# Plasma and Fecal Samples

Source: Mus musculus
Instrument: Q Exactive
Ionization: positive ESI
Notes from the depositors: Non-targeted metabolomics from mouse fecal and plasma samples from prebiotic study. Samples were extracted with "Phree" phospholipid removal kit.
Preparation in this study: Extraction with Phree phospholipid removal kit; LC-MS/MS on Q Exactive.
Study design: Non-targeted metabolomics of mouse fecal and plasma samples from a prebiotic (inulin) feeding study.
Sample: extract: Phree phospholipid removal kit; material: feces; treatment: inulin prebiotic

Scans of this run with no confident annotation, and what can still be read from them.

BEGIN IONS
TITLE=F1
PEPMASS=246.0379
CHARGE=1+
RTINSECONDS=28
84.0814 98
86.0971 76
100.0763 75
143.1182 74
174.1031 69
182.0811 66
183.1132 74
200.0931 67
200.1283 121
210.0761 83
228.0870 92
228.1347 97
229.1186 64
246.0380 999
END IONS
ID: No annotation.

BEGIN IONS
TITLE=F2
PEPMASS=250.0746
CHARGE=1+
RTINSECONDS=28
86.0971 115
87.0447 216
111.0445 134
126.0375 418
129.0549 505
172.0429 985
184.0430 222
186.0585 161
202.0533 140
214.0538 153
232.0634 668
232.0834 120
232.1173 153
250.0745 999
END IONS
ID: Neutral losses: H2O to 232.0634, 2 H2O to 214.0538, CH2O2 + H2O to 186.0585. C9H16NO5S+; most likely C9H15NO5S as [M+H]+. No structure assigned.
Structure candidates, most likely first: CSCC(=O)NC1C(O)OC(CO)C(O)C1O as [M+H-H2O]+: 0.16; CN1C(=O)CSC1C1OC(CO)C(O)C1O as [M+H]+: 0.08; other: 0.76

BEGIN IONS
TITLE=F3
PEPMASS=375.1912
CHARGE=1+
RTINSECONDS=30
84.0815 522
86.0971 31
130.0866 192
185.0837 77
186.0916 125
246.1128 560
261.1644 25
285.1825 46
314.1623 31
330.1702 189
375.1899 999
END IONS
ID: Neutral losses: CH3NO to 330.1702. Small ions: 130.0866 C6H12NO2+, 86.0971 C5H12N+, 84.0815 C5H10N+. Candidate ion formulas, none certain: C20H27N2O5+ (93% of fragment height). If right, neutral C20H26N2O5, [M+H]+.

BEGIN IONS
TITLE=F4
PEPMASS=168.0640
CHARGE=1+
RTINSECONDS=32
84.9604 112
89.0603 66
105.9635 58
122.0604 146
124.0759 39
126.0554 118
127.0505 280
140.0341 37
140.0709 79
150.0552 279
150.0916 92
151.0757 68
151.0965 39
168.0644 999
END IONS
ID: Neutral losses: C2H4 to 140.0341. Small ions: 140.0709 C7H10NO2+, 140.0341 C6H6NO3+, 127.0505 C5H7N2O2+, 126.0554 C6H8NO2+, 124.0759 C7H10NO+, 122.0604 C7H8NO+, 89.0603 C4H9O2+.

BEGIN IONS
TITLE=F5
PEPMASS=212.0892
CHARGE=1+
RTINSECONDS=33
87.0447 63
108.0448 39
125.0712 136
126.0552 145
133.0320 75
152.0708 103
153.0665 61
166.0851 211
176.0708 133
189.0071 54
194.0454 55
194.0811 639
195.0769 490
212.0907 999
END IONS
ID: Ion formula probably C8H15NNaO4+. This ion alone may not settle the call.

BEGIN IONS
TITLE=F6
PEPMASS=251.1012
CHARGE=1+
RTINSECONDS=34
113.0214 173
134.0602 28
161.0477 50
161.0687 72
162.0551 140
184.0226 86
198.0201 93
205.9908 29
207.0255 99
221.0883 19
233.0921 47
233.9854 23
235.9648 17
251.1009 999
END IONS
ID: C10H16N2NaO4+; most likely C10H16N2O4 as [M+Na]+. No structure assigned. This ion alone may not settle the call.

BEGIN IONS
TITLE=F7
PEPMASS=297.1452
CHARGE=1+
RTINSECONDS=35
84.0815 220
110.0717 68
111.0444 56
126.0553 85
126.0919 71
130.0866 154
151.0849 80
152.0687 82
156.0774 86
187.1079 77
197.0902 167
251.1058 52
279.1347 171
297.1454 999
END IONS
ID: Neutral losses: H2O to 279.1347. Ion formula probably C14H21N2O5+. This scan alone may not settle the call.

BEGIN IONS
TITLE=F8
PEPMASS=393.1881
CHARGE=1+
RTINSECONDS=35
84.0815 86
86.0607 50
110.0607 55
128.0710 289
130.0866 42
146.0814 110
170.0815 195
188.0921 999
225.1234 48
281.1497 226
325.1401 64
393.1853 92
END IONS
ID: C16H29N2O9+; most likely C16H28N2O9 as [M+H]+. No structure assigned. Likely class: Organooxygen compounds.
Structure candidates for C16H28N2O9 [M+H]+, most likely first: CC(=O)NC1C(O)C(C)OC(OC2C(O)C(C)OC(O)C2NC(C)=O)C1O (in silico): 0.11; alpha-FucpNAc-(1->3)-FucpNAc, CC(=O)NC1C(OC2C(O)C(C)OC(O)C2NC(C)=O)OC(C)C(O)C1O: 0.03; other: 0.86
